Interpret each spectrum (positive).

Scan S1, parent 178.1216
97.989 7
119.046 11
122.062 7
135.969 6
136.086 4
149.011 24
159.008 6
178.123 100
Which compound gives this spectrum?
Tentative composition C11H16NO+. A better scan would help confirm this. Observed at 6.4 min.

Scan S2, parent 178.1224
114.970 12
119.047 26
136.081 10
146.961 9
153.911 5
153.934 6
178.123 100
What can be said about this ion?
Tentative composition C11H16NO+. A better scan would help confirm this. Observed at 7.5 min.

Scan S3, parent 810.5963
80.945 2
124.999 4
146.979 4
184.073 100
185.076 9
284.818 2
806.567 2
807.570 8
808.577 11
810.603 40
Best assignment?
C46H85NO8P+; most likely C46H84NO8P as [M+H]+. No structure assigned. Class: Glycerophospholipids. A better scan would help confirm this. Observed at 12.2 min.
Assigned peaks: 184.073: C5H15NO4P+ | 810.603: C46H85NO8P+ precursor

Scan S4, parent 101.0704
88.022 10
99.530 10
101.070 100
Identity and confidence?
Tentative composition C4H9N2O+. A better scan would help confirm this. Observed at 8.0 min.

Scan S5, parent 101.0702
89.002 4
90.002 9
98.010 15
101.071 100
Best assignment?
C4H9N2O+; most likely C4H8N2O as [M+H]+. No structure assigned. Observed at 9.1 min.

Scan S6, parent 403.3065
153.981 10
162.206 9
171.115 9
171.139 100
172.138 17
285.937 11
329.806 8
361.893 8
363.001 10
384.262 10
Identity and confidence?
[M+H]+ of C22H42O6; a weak lead is Triethylene glycol bis(2-ethylhexanoate), CCCCC(CC)C(=O)OCCOCCOCCOC(=O)C(CC)CCCC or something close to it. Observed at 7.3 min.
Assigned peaks: 171.139: C10H19O2+
Structure candidates for C22H42O6 [M+H]+, most likely first: Triethylene glycol bis(2-ethylhexanoate), CCCCC(CC)C(=O)OCCOCCOCCOC(=O)C(CC)CCCC, p=0.16 | other, p=0.84

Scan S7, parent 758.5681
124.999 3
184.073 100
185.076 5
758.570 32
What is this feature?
Tentatively the lipid PC 34:2 (C42H80NO8P, [M+H]+). Observed at 9.2 min.
Assigned peaks: 184.073: C5H15NO4P+ | 758.570: C42H81NO8P+ precursor

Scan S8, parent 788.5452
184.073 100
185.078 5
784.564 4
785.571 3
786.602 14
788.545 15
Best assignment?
Tentatively the lipid PC 34:3;O2 (C42H78NO10P, [M+H]+). Observed at 8.5 min.
Assigned peaks: 184.073: C5H15NO4P+ | 788.545: C42H79NO10P+ precursor

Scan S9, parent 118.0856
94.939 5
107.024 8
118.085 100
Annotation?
Tentative composition C5H12NO2+. A better scan would help confirm this. Observed at 7.9 min.

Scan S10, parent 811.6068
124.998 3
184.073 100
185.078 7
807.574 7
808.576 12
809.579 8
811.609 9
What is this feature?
Likely the lipid PC 38:4 (C46H84NO8P, [M+H]+). The selected precursor is its M+1 isotope peak. Observed at 8.8 min.

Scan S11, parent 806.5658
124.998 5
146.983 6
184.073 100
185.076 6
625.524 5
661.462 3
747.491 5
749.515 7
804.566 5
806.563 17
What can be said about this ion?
Likely the lipid PC 38:6 (C46H80NO8P, [M+H]+). A better scan would help confirm this. Observed at 10.6 min.
Assigned peaks: 146.983: C4H4O4P+ | 184.073: C5H15NO4P+ | 625.524: C41H69O4+ | 747.491: C43H72O8P+ loss of C3H9N | 749.515: C43H74O8P+ loss of C3H7N | 806.563: C46H81NO8P+ precursor

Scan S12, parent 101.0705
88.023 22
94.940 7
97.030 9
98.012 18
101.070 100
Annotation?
Tentative composition C4H9N2O+. Observed at 8.5 min.

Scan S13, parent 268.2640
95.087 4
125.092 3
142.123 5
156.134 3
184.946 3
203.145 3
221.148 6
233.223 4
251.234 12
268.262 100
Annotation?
Tentative composition C17H34NO+. Observed at 6.2 min.

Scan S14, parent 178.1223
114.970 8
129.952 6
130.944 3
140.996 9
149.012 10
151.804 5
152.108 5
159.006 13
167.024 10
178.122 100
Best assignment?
C11H16NO+; most likely C11H15NO as [M+H]+. No structure assigned. Observed at 6.9 min.

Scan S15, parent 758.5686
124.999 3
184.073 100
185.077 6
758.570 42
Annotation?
Tentatively the lipid PC 34:2 (C42H80NO8P, [M+H]+). Observed at 9.8 min.
Assigned peaks: 184.073: C5H15NO4P+ | 758.570: C42H81NO8P+ precursor

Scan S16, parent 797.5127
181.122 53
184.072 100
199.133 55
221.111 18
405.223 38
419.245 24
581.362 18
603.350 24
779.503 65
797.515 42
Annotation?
Precursor loses H2O to 779.503. No formula scored well. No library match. Observed at 9.9 min.

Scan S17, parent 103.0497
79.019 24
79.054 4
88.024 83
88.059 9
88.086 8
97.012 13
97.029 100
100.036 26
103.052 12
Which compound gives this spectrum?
Tentative composition C3H7N2O2+. A better scan would help confirm this. Some main peaks are unassigned, so the spectrum may be mixed. Observed at 7.3 min.

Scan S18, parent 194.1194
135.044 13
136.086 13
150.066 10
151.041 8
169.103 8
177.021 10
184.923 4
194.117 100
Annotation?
Tentative composition C11H16NO2+. A better scan would help confirm this. Observed at 8.4 min.

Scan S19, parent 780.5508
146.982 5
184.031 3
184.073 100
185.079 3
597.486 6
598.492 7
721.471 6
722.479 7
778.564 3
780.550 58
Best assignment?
Tentative composition C42H80NNaO8P+. Class: Glycerophospholipids. Observed at 10.5 min.
Assigned peaks: 146.982: C2H5NaO4P+ | 722.479: C38H70NNaO8P+ loss of C4H10 | 780.550: C42H80NNaO8P+ precursor

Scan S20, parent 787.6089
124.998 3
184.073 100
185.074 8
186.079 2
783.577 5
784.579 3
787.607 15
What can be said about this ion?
Tentative composition C44H85NO8P+. The selected precursor is its M+1 isotope peak. Observed at 9.1 min.

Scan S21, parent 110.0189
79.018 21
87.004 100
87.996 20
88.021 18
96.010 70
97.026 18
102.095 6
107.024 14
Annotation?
Likely magnesium adduct ion: MgC2H7O2Na+. A better scan would help confirm this. Observed at 6.9 min.

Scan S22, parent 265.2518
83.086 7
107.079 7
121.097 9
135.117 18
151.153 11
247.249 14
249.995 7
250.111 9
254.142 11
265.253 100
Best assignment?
Tentative composition C18H33O+. A better scan would help confirm this. Observed at 6.8 min.

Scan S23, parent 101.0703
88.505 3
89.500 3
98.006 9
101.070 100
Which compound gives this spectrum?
Tentative composition C4H9N2O+. A better scan would help confirm this. Observed at 10.1 min.

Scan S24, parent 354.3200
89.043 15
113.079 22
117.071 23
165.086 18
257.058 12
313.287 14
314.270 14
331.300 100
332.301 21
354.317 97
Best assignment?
No formula scored well. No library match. Observed at 9.0 min.

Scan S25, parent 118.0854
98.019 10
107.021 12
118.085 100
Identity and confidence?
Tentative composition C5H12NO2+. A better scan would help confirm this. Observed at 6.2 min.

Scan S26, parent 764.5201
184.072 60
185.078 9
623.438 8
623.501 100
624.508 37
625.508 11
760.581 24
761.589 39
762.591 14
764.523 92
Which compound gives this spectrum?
Ion formula C43H75NO8P+; adduct and structure open. Observed at 11.0 min.

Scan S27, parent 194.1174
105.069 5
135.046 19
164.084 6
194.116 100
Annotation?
Tentative composition C11H16NO2+. Observed at 9.0 min.

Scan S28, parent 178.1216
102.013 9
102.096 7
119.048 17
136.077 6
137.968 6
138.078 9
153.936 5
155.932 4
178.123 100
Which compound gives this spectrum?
Tentative composition C11H16NO+. A better scan would help confirm this. Observed at 11.3 min.

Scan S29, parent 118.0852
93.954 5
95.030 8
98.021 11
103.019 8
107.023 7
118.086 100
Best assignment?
Tentative composition C5H12NO2+. A better scan would help confirm this. Observed at 7.2 min.

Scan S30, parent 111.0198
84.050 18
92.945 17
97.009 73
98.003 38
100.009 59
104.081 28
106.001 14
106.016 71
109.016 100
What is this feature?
Tentative composition C2H8O3P+. A better scan would help confirm this. Some main peaks are unassigned, so the spectrum may be mixed. Observed at 12.5 min.

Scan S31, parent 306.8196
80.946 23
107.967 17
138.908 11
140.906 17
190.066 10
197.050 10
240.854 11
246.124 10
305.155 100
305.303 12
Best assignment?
Reads as inorganic or metal-containing ion. A better scan would help confirm this. Observed at 12.0 min.

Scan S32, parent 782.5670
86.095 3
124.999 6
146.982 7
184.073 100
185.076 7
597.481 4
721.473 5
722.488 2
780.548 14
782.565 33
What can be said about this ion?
Tentative composition C44H81NO8P+. Class: Glycerophospholipids. Observed at 9.2 min.
Assigned peaks: 124.999: C2H6O4P+ | 184.073: C5H15NO4P+ | 597.481: C32H70O7P+ | 782.565: C44H81NO8P+ precursor

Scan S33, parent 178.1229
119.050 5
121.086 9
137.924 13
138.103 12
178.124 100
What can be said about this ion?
Tentative composition C11H16NO+. Observed at 10.2 min.

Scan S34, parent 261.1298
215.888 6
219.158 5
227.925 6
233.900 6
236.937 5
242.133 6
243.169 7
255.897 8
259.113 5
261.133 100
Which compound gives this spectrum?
Reads as inorganic or metal-containing ion. A better scan would help confirm this. Observed at 11.8 min.

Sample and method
Source: Mus musculus
Acquired on: Bruker impact HD (Q-TOF)
Preparation in this study: Tissue and biofluid extracts analysed by LC-MS/MS on a Bruker impact HD Q-TOF.
Time: embryonic day 17.5
Project: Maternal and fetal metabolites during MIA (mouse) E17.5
Keywords: Microbiome, pregnancy, fetomaternal
